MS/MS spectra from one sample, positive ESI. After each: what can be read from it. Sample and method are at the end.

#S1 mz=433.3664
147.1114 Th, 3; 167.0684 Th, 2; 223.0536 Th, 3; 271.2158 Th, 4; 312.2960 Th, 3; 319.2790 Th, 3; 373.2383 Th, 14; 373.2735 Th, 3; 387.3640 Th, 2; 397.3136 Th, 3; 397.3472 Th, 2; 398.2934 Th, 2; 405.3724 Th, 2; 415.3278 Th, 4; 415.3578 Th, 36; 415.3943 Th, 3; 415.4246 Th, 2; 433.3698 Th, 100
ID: Losses from the precursor: H2O to 415.3578. Ion formula probably C28H49O3+. (p = 0.80). tR 179 s.
Chance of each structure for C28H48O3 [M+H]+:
- CCC1CC(=O)C(C)(CCC(=O)O)C2CCC3(C)C(C(C)CCCC(C)C)CCC3C12 (10%)
- CC(C)CCCC(C)C1CCC2C3CCC4CC(O)C(C(=O)O)CC4(C)C3CCC12C (5%)
- CC(C)CCCC(C)C1CCC2C3CCC4CC(O)CC(C(=O)O)C4(C)C3CCC12C (3%)
- none of these (82%)

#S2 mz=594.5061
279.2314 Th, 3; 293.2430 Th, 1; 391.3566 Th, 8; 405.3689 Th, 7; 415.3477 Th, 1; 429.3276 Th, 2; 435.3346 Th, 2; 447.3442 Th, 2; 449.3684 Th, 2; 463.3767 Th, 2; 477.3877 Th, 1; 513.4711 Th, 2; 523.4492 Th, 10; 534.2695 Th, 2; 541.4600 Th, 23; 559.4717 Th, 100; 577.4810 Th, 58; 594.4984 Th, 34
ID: Losses from the precursor: NH3 to 577.4810, H2O + NH3 to 559.4717. Fragments: 577.4810 C36H65O5+, 559.4717 C36H63O4+. C36H68NO5+; most likely C36H64O5 as [M+NH4]+. No structure assigned. (p = 0.88). tR 180 s.

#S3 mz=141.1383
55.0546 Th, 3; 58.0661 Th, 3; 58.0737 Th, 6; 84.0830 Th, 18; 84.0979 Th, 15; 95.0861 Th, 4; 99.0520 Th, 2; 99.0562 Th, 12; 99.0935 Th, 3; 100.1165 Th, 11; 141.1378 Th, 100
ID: Ion formula probably C8H17N2+. tR 191 s.

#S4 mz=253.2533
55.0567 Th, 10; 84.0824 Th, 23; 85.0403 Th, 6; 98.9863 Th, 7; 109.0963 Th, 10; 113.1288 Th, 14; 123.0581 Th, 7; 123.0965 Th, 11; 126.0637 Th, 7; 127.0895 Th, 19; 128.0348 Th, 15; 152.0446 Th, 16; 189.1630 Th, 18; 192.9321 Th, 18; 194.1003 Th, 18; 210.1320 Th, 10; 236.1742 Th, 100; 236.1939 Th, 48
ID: Formula: undetermined. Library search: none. tR 192 s.

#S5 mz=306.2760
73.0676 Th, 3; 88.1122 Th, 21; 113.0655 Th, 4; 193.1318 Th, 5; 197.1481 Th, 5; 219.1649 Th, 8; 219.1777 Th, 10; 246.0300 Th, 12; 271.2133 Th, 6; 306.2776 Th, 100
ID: Ion formula probably C18H37NNaO+. This ion alone may not settle the call. tR 207 s.

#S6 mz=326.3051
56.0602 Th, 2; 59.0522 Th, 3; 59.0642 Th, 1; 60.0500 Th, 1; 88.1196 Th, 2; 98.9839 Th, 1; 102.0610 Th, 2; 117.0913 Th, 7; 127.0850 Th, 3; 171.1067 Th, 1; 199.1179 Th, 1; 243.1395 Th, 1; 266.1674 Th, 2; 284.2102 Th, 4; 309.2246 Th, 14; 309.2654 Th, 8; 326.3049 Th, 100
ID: Ion formula probably C20H40NO2+. tR 208 s.

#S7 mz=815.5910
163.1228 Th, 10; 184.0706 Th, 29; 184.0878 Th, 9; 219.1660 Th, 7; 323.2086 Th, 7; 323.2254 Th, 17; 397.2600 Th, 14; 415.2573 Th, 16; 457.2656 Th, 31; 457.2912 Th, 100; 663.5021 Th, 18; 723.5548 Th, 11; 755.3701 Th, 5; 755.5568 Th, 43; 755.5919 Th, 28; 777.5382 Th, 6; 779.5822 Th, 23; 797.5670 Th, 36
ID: Ion formula probably C44H84N2O9P+. tR 224 s.

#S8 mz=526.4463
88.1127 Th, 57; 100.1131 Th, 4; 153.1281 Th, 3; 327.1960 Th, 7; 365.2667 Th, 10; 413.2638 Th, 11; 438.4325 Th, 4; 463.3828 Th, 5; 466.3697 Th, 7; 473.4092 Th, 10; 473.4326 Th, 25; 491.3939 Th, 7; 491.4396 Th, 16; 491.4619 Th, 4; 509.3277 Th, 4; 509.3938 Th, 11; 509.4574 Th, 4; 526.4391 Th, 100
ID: Fragments with one fitting formula: 153.1281 C10H17O+, 88.1127 C5H14N+. Formula: undetermined. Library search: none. tR 244 s.

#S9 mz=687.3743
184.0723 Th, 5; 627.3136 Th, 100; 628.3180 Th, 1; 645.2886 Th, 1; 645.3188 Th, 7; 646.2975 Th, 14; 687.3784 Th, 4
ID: Candidate ion formulas, none certain: C38H55O11+ 0.09. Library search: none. tR 287 s.

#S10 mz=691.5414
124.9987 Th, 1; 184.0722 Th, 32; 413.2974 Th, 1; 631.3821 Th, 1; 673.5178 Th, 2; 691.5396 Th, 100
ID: Tentatively the lipid SM 32:1;O3 (C37H75N2O7P, [M+H]+). (p = 0.68). tR 294 s.

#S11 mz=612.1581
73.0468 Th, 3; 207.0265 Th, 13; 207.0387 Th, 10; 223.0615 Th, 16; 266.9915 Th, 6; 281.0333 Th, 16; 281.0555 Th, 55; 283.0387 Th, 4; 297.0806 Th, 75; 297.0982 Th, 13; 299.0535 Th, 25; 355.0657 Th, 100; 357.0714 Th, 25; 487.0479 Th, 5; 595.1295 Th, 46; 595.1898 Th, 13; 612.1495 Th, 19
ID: Reads as siloxane background ion. (p = 0.95). tR 319 s.

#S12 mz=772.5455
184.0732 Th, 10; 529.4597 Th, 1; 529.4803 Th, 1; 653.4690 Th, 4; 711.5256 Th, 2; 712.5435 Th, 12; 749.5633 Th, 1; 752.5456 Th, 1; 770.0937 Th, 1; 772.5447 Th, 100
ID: Tentatively the lipid PC 34:3;O (C42H78NO9P, [M+H]+). A better scan would help confirm this. (p = 0.67). tR 332 s.

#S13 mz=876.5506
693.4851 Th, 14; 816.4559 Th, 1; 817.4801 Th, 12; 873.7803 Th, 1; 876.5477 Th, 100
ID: Losses from the precursor: C3H9N to 817.4801. C50H80NNaO8P+; most likely C50H80NO8P as [M+Na]+. No structure assigned. Likely class: Glycerophospholipids. (p = 0.84). tR 343 s.

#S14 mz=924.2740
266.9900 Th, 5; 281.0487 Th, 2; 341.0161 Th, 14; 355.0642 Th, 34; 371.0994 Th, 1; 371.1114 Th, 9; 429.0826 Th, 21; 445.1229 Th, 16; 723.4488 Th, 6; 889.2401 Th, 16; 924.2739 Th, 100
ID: Reads as siloxane background ion. (p = 0.95). tR 408 s.

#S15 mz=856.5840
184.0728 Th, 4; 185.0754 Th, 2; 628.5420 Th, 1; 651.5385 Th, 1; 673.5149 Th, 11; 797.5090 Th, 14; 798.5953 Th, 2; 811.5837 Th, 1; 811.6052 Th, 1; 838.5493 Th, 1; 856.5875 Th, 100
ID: Losses from the precursor: C3H9N to 797.5090. C48H84NNaO8P+; most likely C48H84NO8P as [M+Na]+. No structure assigned. Likely class: Glycerophospholipids. (p = 0.89). tR 413 s.

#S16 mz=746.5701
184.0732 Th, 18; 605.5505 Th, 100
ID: Losses from the precursor: C2H8NO4P to 605.5505. Fragments: 605.5505 C39H73O4+, 184.0732 C5H15NO4P+. Ion formula C41H81NO8P+; adduct and structure open. Likely class: Glycerophospholipids. (p = 1.00). tR 447 s.

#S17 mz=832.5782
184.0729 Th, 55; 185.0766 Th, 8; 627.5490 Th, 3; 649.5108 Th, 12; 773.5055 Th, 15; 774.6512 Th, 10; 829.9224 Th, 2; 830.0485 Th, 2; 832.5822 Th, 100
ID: Losses from the precursor: C3H9N to 773.5055. Ion formula probably C46H84NNaO8P+. Likely class: Glycerophospholipids. A better scan would help confirm this. (p = 0.87). tR 451 s.

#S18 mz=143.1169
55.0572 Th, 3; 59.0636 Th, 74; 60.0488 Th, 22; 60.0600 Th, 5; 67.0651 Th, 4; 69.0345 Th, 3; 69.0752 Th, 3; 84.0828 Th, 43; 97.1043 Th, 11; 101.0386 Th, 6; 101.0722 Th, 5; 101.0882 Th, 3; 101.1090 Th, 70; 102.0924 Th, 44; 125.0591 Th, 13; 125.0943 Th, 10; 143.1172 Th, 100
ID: Ion formula probably C7H15N2O+. This spectrum alone may not be enough to confirm it. tR 467 s.

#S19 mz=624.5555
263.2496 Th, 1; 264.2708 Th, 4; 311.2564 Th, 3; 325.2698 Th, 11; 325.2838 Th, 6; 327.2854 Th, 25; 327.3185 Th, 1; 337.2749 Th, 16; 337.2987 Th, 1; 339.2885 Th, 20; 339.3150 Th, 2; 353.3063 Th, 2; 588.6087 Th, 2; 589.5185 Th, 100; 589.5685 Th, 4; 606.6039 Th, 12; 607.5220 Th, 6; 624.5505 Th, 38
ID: Losses from the precursor: H2O + NH3 to 589.5185. Ion formula probably C38H74NO5+. tR 472 s.

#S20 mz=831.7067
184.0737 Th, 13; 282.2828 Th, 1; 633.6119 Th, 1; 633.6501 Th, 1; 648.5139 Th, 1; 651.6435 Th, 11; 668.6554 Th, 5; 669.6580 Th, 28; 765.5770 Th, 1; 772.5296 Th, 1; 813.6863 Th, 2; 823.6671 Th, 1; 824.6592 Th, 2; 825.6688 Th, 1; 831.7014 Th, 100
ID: Losses from the precursor: C6H10O5 to 669.6580, C6H12O6 to 651.6435. Formula: undetermined. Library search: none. tR 489 s.

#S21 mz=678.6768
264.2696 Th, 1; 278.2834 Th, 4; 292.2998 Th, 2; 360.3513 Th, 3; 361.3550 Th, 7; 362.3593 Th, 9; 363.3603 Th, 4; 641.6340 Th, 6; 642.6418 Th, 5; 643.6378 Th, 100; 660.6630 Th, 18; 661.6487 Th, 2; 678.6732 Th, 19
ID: Tentatively the lipid Cer 44:1;O2 (C44H87NO3, [M+H]+). (p = 0.65). tR 552 s.

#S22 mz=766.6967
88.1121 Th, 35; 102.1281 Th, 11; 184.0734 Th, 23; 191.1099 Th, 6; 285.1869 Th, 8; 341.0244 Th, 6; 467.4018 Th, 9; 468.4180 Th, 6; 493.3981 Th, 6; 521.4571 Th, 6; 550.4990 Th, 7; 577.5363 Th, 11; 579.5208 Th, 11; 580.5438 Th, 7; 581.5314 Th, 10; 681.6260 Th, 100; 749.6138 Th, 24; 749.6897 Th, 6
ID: Fragments with one fitting formula: 102.1281 C6H16N+, 88.1121 C5H14N+. Formula: undetermined. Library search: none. tR 560 s.

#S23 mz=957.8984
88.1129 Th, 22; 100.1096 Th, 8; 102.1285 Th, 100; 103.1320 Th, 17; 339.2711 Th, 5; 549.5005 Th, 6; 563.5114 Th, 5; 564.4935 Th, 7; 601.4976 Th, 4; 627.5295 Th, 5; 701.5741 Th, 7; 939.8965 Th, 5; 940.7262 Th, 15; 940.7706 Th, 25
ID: Fragments with one fitting formula: 102.1285 C6H16N+, 88.1129 C5H14N+. Formula: undetermined. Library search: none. tR 617 s.

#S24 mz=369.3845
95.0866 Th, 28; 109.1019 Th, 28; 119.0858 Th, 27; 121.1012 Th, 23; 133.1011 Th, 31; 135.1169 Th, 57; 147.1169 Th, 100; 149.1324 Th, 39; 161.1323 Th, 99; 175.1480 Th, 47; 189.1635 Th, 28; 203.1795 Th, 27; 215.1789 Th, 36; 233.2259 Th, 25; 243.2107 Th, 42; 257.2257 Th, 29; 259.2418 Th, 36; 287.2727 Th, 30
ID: Fragments with one fitting formula: 161.1323 C12H17+, 149.1324 C11H17+, 147.1169 C11H15+, 135.1169 C10H15+, 133.1011 C10H13+, 121.1012 C9H13+, 119.0858 C9H11+, 109.1019 C8H13+. Candidate ion formulas, none certain: C23H49N2O+ 0.09. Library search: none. tR 633 s.

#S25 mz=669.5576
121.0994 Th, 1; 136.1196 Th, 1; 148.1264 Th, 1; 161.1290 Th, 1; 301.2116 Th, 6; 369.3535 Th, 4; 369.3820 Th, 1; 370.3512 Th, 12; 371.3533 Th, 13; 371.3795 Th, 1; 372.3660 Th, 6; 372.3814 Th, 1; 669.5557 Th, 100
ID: Ion formula probably C45H74NaO2+. This ion alone may not settle the call. tR 634 s.

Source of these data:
Sample origin: Homo sapiens
Material: plasma
Dataset: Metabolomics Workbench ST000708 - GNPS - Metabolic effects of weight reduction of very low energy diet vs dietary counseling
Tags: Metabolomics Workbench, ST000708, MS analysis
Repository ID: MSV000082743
